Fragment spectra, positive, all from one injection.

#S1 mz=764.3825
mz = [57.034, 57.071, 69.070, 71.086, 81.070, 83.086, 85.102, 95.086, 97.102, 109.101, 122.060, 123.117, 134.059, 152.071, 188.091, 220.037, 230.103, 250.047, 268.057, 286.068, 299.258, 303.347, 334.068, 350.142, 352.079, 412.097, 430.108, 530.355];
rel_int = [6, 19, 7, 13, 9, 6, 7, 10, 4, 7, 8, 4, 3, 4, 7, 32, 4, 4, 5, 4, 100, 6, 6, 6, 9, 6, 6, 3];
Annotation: Small ions: 122.060 C7H8NO+, 109.101 C8H13+, 95.086 C7H11+, 85.102 C6H13+, 83.086 C6H11+, 81.070 C6H9+, 71.086 C5H11+, 69.070 C5H9+, 57.071 C4H9+, 57.034 C3H5O+. No formula scored well. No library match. tR 4.9 min.

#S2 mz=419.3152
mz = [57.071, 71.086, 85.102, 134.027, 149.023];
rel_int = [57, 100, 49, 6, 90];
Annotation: Ion C26H43O4+, likely [M+H]+ of C26H42O4; structure open. Class: Benzene and substituted derivatives. Confidence 0.98. tR 5.1 min.
Assigned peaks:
- m/z 57.071 C4H9+
- m/z 71.086 C5H11+
- m/z 85.102 C6H13+
- m/z 149.023 C8H5O3+
Structure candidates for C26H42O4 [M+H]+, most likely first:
- Diisononyl phthalate, CC(C)CCCCCCOC(=O)c1ccccc1C(=O)OCCCCCCC(C)C (0.30)
- Bis(3,5,5-trimethylhexyl) phthalate, CC(CCOC(=O)c1ccccc1C(=O)OCCC(C)CC(C)(C)C)CC(C)(C)C (0.05)
- bis(2,4-dimethylheptyl) benzene-1,2-dicarboxylate, CCCC(C)CC(C)COC(=O)c1ccccc1C(=O)OCC(C)CC(C)CCC (0.03)
- not listed (0.62)

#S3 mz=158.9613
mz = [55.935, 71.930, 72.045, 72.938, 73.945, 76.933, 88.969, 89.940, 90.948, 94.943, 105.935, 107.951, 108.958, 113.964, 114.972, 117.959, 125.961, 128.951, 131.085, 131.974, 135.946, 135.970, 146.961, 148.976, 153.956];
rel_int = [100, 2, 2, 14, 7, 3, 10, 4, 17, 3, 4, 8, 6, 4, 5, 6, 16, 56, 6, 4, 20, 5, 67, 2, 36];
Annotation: Reads as inorganic or metal-containing ion. Confidence 0.80. tR 4.7 min.

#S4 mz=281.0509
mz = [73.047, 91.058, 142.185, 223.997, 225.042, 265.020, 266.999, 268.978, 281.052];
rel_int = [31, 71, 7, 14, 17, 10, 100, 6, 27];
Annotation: Reads as siloxane background ion. Confidence 0.95. tR 4.9 min.

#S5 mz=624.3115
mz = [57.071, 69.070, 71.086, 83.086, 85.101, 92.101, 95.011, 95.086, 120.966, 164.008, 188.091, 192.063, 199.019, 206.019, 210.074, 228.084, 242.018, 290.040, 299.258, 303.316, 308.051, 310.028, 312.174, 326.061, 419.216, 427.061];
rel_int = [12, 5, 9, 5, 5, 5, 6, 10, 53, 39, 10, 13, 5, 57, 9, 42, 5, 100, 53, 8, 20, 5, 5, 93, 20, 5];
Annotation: Small ions: 95.086 C7H11+, 71.086 C5H11+. No formula scored well. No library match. tR 5.1 min.

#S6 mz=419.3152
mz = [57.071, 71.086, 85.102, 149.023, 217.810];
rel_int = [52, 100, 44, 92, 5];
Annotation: Ion C26H43O4+, likely [M+H]+ of C26H42O4; structure open. Class: Benzene and substituted derivatives. Confidence 0.98. tR 4.9 min.
Assigned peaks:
- m/z 57.071 C4H9+
- m/z 71.086 C5H11+
- m/z 85.102 C6H13+
- m/z 149.023 C8H5O3+
Structure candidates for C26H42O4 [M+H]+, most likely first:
- Diisononyl phthalate, CC(C)CCCCCCOC(=O)c1ccccc1C(=O)OCCCCCCC(C)C (0.30)
- Bis(3,5,5-trimethylhexyl) phthalate, CC(CCOC(=O)c1ccccc1C(=O)OCCC(C)CC(C)(C)C)CC(C)(C)C (0.05)
- bis(2,4-dimethylheptyl) benzene-1,2-dicarboxylate, CCCC(C)CC(C)COC(=O)c1ccccc1C(=O)OCC(C)CC(C)CCC (0.03)
- not listed (0.62)

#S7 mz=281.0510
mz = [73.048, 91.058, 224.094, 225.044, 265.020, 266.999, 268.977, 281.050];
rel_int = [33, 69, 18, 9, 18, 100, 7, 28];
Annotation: Reads as siloxane background ion. Confidence 0.95. tR 4.9 min.

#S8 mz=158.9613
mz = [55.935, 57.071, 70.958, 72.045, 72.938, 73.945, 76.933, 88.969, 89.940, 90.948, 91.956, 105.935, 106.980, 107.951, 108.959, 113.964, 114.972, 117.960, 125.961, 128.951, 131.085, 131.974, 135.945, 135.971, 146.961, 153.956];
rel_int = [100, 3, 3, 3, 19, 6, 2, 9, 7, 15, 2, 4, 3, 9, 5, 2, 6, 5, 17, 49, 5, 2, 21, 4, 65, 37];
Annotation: Reads as inorganic or metal-containing ion. Confidence 0.80. tR 4.8 min.

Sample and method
The study covers: Botrytis cinerea, Bacillus subtilis
Mass spectrometer: Q Exactive HF
Preparation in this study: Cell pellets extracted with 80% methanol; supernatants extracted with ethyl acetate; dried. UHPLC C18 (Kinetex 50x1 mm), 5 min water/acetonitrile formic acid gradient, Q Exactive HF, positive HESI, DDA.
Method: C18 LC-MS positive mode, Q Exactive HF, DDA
Project: Botrytis-Bacillus - Interaction
